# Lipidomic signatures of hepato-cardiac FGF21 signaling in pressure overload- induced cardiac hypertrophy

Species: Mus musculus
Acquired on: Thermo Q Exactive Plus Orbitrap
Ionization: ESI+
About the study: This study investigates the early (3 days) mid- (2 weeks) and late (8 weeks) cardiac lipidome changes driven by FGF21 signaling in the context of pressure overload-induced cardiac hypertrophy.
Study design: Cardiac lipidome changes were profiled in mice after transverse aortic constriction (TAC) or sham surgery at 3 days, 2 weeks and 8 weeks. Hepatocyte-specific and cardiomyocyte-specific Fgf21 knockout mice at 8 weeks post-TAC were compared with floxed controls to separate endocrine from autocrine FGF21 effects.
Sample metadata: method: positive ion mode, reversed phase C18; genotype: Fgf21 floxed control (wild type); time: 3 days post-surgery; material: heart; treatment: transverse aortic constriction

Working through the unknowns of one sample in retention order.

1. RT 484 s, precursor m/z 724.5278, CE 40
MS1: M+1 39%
67.0548=0.349 C5H7+
69.0705=0.127 C5H9+
79.0548=0.370 C6H7+
81.0706=0.231 C6H9+
91.0546=0.378 C7H7+
93.0703=0.256 C7H9+
95.0862=0.196 C7H11+
105.0704=0.224 C8H9+
109.1015=0.121 C8H13+
119.0856=0.191 C9H11+
203.1797=0.177 C15H23+
361.2724=1.000
364.2612=0.429 C18H39NO4P+
441.5109=0.112
Interpretation: The ion is C41H75NO7P+.

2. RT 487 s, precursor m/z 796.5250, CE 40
60.0816=0.056 C3H10N+
71.0737=0.040
86.0970=0.282 C5H12N+
98.9845=0.041
104.1072=0.021
124.9998=0.207
184.0731=1.000
185.0765=0.031
Interpretation: Best ion formula, uncertain: C45H76NNaO7P+. Another ion of the same compound would help confirm this. The spectrum may be mixed.

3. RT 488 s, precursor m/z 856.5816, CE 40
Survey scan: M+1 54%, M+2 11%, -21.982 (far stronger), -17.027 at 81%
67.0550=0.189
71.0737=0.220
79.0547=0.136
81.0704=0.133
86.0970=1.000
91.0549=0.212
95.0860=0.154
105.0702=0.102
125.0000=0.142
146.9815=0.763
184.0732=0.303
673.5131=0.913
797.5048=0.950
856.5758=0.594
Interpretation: By mass alone: 105.0702 C8H9+, 95.0860 C7H11+, 91.0549 C7H7+, 86.0970 C5H12N+, 81.0704 C6H9+, 79.0547 C6H7+, 67.0550 C5H7+. Commonly read as 91.0549 (benzyl or tropylium), though other structures fit. No confident formula. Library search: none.

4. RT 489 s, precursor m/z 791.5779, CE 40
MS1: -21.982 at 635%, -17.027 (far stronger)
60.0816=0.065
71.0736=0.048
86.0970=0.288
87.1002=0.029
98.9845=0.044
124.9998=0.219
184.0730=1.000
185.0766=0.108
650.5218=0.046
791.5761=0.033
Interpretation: Likely the lipid PC O-38:7 (C46H80NO7P, [M+H]+). The selected precursor is its M+1 isotope peak.

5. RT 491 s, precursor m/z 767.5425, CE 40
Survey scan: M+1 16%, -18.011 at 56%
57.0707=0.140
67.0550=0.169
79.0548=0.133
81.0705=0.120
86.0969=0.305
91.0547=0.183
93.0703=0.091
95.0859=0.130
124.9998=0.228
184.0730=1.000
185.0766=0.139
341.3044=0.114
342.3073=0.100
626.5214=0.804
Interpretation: The ion is C43H77NO8P+. Likely class: Glycerophospholipids. The selected precursor is its M+1 isotope peak.

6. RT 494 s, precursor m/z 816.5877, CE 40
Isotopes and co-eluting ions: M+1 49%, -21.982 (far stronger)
57.0708=0.076 C4H9+
60.0816=0.043 C3H10N+
71.0736=0.070
71.0862=0.042 C5H11+
86.0969=0.427 C5H12N+
98.9843=0.051
124.9998=0.192
146.9816=0.098 C2H5NaO4P+
184.0731=1.000
611.5394=0.025
631.5560=0.043
633.5190=0.056
757.5120=0.186
816.5848=0.106 precursor
Interpretation: Best ion formula, uncertain: C46H84NNaO7P+.

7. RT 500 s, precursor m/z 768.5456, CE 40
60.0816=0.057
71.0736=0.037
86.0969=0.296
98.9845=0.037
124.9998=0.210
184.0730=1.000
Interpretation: Best ion formula, uncertain: C43H77NO8P+. The selected precursor is its M+2 isotope peak. The spectrum may be mixed.

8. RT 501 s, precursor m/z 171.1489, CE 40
55.0551=0.121 C4H7+
72.0451=0.246 C3H6NO+
72.0815=0.068 C4H10N+
83.0861=0.068 C6H11+
89.0714=0.269 C3H9N2O+
100.1124=1.000 C6H14N+
128.1436=0.039
171.1489=0.312 precursor
Interpretation: C9H19N2O+; most likely C9H18N2O as [M+H]+. No structure assigned.

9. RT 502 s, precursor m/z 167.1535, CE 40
70.0657=0.018 C4H8N+
84.9604=0.091
85.0046=0.014
98.0966=0.018 C6H12N+
99.8856=0.013
107.0857=0.015 C8H11+
125.0710=0.035
125.1075=0.033 C7H13N2+
126.1277=0.036 C8H16N+
138.1149=0.019
139.1229=0.066 C8H15N2+
149.0229=0.016
167.1541=1.000 precursor
Interpretation: The ion is C10H19N2+.

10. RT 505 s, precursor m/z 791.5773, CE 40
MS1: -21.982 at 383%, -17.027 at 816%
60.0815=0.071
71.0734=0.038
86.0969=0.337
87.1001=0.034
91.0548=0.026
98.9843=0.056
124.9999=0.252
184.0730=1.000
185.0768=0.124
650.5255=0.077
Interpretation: Likely the lipid PC O-38:7 (C46H80NO7P, [M+H]+). The selected precursor is its M+1 isotope peak.

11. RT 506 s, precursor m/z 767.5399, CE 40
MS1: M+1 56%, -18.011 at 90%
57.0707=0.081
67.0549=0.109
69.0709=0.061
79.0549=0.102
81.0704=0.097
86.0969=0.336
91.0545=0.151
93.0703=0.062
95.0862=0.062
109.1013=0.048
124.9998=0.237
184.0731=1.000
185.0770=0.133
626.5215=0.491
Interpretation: The ion is C43H77NO8P+. Likely class: Glycerophospholipids. The selected precursor is its M+1 isotope peak.

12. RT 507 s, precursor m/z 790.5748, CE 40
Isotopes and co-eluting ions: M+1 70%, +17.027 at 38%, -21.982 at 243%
60.0816=0.057 C3H10N+
71.0737=0.038
86.0969=0.316 C5H12N+
91.0547=0.022
98.9845=0.041
124.9998=0.209
184.0730=1.000
649.5178=0.064
Interpretation: Best ion formula, uncertain: C44H82NNaO7P+. Another ion of the same compound would help confirm this.

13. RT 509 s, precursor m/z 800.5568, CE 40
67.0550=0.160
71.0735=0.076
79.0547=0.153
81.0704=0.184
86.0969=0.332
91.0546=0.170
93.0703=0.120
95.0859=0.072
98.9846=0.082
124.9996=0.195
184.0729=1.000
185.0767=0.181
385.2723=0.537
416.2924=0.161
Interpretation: By mass alone: 95.0859 C7H11+, 93.0703 C7H9+, 91.0546 C7H7+, 86.0969 C5H12N+, 81.0704 C6H9+, 79.0547 C6H7+, 67.0550 C5H7+. Commonly read as 91.0546 (benzyl or tropylium), though other structures fit. No confident formula. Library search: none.

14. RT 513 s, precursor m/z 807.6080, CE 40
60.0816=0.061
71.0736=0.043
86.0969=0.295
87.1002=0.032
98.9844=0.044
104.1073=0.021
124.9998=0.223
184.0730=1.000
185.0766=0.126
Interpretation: Best ion formula, uncertain: C47H85NO7P+. The spectrum may be mixed.

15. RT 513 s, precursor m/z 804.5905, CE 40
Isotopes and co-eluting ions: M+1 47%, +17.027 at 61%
60.0817=0.060 C3H10N+
71.0736=0.037
86.0970=0.307 C5H12N+
98.9843=0.028
124.9998=0.216 C2H6O4P+
184.0731=1.000 C5H15NO4P+
663.5356=0.035
804.5800=0.020
Interpretation: Best ion formula, uncertain: C47H83NO7P+.

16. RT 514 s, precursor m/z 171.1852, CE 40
55.0551=0.083 C4H7+
69.0940=0.022
72.0451=0.196
72.0815=0.079 C4H10N+
83.0860=0.041 C6H11+
89.0714=0.145
100.1124=1.000 C6H14N+
128.1434=0.045 C8H18N+
171.1856=0.031 precursor
Interpretation: C10H23N2+; most likely C10H22N2 as [M+H]+. No structure assigned. The spectrum may be mixed.

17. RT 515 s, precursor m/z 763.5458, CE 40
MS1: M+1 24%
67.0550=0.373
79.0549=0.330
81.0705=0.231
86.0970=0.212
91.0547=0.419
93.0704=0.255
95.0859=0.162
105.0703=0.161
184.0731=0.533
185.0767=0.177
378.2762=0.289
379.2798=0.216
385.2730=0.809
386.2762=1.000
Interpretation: Best ion formula, uncertain: C44H77NO7P+. The selected precursor is its M+1 isotope peak.

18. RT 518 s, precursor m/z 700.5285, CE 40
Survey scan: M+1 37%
55.0551=0.175 C4H7+
57.0344=0.070 C3H5O+
67.0550=0.319 C5H7+
69.0706=0.184 C5H9+
79.0548=0.114 C6H7+
81.0704=0.344 C6H9+
83.0861=0.086 C6H11+
93.0703=0.086 C7H9+
95.0859=0.219 C7H11+
109.1014=0.089 C8H13+
266.2836=0.133 C18H36N+
311.2565=0.071
337.2727=1.000
364.2613=0.241 C18H39NO4P+
Interpretation: The ion is C39H75NO7P+. Likely class: Glycerophospholipids.

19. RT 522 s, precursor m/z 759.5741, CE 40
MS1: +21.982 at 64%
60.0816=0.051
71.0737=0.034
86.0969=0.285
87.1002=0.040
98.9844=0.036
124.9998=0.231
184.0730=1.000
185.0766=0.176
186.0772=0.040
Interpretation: Likely the lipid PC 34:2 (C42H80NO8P, [M+H]+). The selected precursor is its M+1 isotope peak.

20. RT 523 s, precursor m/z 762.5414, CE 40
60.0816=0.064 C3H10N+
71.0736=0.034
86.0969=0.282 C5H12N+
87.1001=0.067
98.9844=0.040
124.9998=0.220 C2H6O4P+
184.0730=1.000 C5H15NO4P+
185.0764=0.245
186.0772=0.099
Interpretation: Tentatively the lipid PC O-36:7 (C44H76NO7P, [M+H]+). The spectrum may be mixed.

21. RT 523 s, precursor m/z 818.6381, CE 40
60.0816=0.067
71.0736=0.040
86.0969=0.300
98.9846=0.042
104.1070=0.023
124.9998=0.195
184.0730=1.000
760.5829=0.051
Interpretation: By mass alone: 86.0969 C5H12N+, 60.0816 C3H10N+. No confident formula. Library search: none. The spectrum may be mixed.

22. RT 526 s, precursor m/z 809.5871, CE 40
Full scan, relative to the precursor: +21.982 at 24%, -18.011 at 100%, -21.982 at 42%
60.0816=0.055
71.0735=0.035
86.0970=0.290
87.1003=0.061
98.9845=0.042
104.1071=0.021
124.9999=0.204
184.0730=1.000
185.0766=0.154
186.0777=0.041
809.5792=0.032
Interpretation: Best ion formula, uncertain: C44H84NNaO8P+. The selected precursor is its M+1 isotope peak.

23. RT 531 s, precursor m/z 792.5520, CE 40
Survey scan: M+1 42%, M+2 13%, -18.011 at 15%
57.0707=0.121 C4H9+
67.0550=0.193 C5H7+
71.0862=0.078 C5H11+
79.0548=0.153 C6H7+
81.0704=0.156 C6H9+
86.0969=0.293 C5H12N+
91.0547=0.236 C7H7+
93.0703=0.107 C7H9+
95.0859=0.152 C7H11+
105.0702=0.103 C8H9+
117.0699=0.075 C9H9+
124.9998=0.192 C2H6O4P+
184.0730=1.000 C5H15NO4P+
651.5336=0.951
Interpretation: Best ion formula, uncertain: C45H79NO8P+. Likely class: Glycerophospholipids.

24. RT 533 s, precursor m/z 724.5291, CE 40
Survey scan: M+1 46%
55.0550=0.155 C4H7+
67.0550=0.276 C5H7+
69.0705=0.107 C5H9+
79.0548=0.275 C6H7+
81.0702=0.189 C6H9+
91.0546=0.308 C7H7+
93.0704=0.257 C7H9+
95.0860=0.229 C7H11+
105.0700=0.167 C8H9+
107.0856=0.106 C8H11+
119.0857=0.119 C9H11+
266.2843=0.168 C18H36N+
361.2723=1.000
364.2591=0.379
Interpretation: The ion is C41H75NO7P+. Likely class: Glycerophospholipids.

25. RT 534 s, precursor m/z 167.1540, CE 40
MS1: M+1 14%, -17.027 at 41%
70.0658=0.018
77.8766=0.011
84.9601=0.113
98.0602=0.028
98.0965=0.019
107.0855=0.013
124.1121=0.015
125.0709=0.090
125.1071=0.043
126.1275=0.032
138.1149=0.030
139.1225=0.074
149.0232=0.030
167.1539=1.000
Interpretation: The ion is C10H19N2+.

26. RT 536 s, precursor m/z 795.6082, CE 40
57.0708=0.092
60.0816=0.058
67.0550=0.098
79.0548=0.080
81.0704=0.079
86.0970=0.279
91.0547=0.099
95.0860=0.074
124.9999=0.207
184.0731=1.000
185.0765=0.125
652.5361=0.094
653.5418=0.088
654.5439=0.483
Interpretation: Likely the lipid PC O-38:5 (C46H84NO7P, [M+H]+). The selected precursor is its M+1 isotope peak. The spectrum may be mixed.

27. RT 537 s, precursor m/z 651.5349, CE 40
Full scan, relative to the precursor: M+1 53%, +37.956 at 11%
57.0708=0.443 C4H9+
67.0550=0.564 C5H7+
71.0862=0.279 C5H11+
79.0548=0.465 C6H7+
81.0705=0.437 C6H9+
91.0547=0.726 C7H7+
93.0703=0.292 C7H9+
95.0859=0.401 C7H11+
105.0702=0.305 C8H9+
109.1014=0.166 C8H13+
117.0700=0.242 C9H9+
119.0856=0.183 C9H11+
131.0854=0.234 C10H11+
651.5338=1.000 precursor
Interpretation: Best ion formula, uncertain: C43H71O4+.

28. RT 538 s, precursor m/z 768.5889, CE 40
57.0708=0.057 C4H9+
60.0817=0.066 C3H10N+
67.0550=0.075 C5H7+
79.0550=0.065 C6H7+
81.0704=0.093 C6H9+
86.0970=0.285 C5H12N+
91.0547=0.085 C7H7+
93.0702=0.045 C7H9+
95.0860=0.080 C7H11+
98.9847=0.043 H4O4P+
105.0701=0.043 C8H9+
124.9998=0.197 C2H6O4P+
184.0730=1.000 C5H15NO4P+
627.5333=0.347 C41H71O4+
Interpretation: Best ion formula, uncertain: C44H83NO7P+. The spectrum may be mixed.

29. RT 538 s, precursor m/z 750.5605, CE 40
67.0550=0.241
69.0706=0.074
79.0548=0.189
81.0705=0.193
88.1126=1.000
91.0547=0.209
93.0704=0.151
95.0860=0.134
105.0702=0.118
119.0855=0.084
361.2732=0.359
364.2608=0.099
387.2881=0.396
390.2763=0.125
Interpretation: By mass alone: 119.0855 C9H11+, 105.0702 C8H9+, 95.0860 C7H11+, 93.0704 C7H9+, 91.0547 C7H7+, 88.1126 C5H14N+, 81.0705 C6H9+, 79.0548 C6H7+, 69.0706 C5H9+, 67.0550 C5H7+. Commonly read as 91.0547 (benzyl or tropylium), though other structures fit. No confident formula. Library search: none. The spectrum may be mixed.
